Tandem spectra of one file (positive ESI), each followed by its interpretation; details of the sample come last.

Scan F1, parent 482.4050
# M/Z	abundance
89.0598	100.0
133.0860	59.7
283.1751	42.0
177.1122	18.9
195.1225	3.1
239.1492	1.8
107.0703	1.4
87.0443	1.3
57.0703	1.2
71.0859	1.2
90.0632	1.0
C25H56NO7+; most likely C25H52O7 as [M+NH4]+. No structure assigned. Likely class: Organooxygen compounds. (p = 0.89). Elutes at 7.4 min.
Ranked candidates for C25H52O7 [M+NH4]+: CCCCCCCCCCCCCOCCOCCOCCOCCOCCOCCO (27%) | CCCCCCCCCCCC(C)OCCOCCOCCOCCOCCOCCO (in silico) (8%) | something else (65%)

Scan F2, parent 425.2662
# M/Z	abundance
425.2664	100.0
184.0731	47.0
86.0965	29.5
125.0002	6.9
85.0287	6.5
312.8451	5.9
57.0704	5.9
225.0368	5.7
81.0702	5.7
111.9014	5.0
Low-mass fragments fit 86.0965 C5H12N+, 85.0287 C4H5O2+, 81.0702 C6H9+, 57.0704 C4H9+. Formula: undetermined. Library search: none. Elutes at 7.3 min.

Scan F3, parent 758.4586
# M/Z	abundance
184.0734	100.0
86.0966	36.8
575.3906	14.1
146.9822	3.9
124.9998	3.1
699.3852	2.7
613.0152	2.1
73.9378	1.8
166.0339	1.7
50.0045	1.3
Low-mass fragments fit 86.0966 C5H12N+. Tentative formulas, best first: C37H70NNaO11P+, score 0.12. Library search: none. Elutes at 7.3 min.

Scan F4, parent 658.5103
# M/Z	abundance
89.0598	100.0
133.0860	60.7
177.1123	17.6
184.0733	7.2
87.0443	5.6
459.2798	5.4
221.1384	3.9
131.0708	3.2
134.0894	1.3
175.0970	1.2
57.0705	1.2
C33H72NO11+; most likely C33H68O11 as [M+NH4]+. No structure assigned. Likely class: Organooxygen compounds. (p = 0.78). Elutes at 7.3 min.
Ranked candidates for C33H68O11 [M+NH4]+: C13-Alcohol-10-ethoxylate, CCCCCCCCCCCCCOCCOCCOCCOCCOCCOCCOCCOCCOCCOCCO (23%) | CCCCCCCCCCCC(C)OCCOCCOCCOCCOCCOCCOCCOCCOCCOCCO (20%) | CC(C)CCCCCCCCCCOCCOCCOCCOCCOCCOCCOCCOCCOCCOCCO (5%) | something else (52%)

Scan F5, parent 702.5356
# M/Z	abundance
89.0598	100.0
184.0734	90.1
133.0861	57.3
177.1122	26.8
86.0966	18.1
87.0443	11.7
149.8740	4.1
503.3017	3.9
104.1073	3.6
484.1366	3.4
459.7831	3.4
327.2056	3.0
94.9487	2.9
Low-mass fragments fit 133.0861 C6H13O3+, 89.0598 C4H9O2+, 87.0443 C4H7O2+, 86.0966 C5H12N+. Often a marker: 133.0861 (polyethylene glycol unit), 89.0598 (polyethylene glycol unit); isomers are possible. Formula: undetermined. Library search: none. Elutes at 7.3 min.

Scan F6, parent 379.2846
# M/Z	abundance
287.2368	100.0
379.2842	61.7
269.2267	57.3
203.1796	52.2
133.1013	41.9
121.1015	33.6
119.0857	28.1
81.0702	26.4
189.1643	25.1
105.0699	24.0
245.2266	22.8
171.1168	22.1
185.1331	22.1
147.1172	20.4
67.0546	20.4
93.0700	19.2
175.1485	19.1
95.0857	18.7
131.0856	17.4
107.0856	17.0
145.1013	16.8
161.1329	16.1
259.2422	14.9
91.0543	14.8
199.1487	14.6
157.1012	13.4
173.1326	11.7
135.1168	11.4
C23H39O4+; most likely C23H38O4 as [M+H]+. No structure assigned. Likely class: Glycerolipids. (p = 0.99). Elutes at 7.4 min.

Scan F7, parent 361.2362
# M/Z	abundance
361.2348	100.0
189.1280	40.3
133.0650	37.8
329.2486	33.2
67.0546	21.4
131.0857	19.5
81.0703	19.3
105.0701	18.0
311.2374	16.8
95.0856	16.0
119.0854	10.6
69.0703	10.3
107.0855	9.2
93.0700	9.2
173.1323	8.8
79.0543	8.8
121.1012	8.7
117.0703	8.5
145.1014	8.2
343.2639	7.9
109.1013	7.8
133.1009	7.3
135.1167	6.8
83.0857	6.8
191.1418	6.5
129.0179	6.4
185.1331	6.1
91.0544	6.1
Tentative composition C20H34NaO4+. (p = 0.70). Elutes at 7.3 min.

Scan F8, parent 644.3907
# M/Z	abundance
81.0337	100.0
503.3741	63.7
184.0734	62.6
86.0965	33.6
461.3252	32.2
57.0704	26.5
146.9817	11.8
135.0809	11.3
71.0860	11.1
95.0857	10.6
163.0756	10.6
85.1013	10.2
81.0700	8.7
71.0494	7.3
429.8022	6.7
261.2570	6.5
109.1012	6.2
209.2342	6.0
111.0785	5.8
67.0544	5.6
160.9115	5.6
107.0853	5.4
Losses from the precursor: C2H8NO4P to 503.3741. Tentative composition C33H59NO9P+. A better scan would help confirm this. (p = 0.80). Elutes at 7.3 min.

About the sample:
Source: Mus musculus
Acquired on: Q Exactive
Preparation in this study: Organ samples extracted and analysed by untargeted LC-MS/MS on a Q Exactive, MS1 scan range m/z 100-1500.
Sex: female
Material: heart
Dataset: ABX 3D Mouse Plates 22-28
